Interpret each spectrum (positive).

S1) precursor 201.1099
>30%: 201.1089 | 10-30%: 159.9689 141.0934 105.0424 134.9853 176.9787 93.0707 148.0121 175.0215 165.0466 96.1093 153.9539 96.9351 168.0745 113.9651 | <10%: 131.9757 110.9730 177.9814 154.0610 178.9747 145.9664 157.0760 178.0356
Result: Small ions: 154.0610 C6H8N3O2+. No confident formula. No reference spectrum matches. Retention time: 2.2 min.

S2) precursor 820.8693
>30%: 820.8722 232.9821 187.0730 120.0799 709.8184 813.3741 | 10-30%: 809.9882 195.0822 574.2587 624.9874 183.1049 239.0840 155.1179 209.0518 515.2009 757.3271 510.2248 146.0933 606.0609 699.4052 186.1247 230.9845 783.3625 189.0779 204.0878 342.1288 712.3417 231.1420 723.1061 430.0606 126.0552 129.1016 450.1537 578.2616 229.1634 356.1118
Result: Small ions: 155.1179 C8H15N2O+, 129.1016 C6H13N2O+, 126.0552 C6H8NO2+. No confident formula. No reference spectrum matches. Retention time: 2.5 min.

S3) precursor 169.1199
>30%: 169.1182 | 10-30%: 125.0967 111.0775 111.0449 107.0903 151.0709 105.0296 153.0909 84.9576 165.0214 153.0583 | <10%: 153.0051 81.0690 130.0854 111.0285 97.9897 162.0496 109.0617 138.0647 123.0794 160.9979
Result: No confident formula. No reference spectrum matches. Retention time: 2.7 min.

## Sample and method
Sample origin: Homo sapiens
Acquired on: maXis 4G
Preparation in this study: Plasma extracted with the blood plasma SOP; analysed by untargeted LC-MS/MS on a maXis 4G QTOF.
Clinical group: healthy
Material: blood plasma
Project: Nobel twin study blood plasma
Keywords: blood, serum, twins, NAFLD, Cirrhosis
Accession: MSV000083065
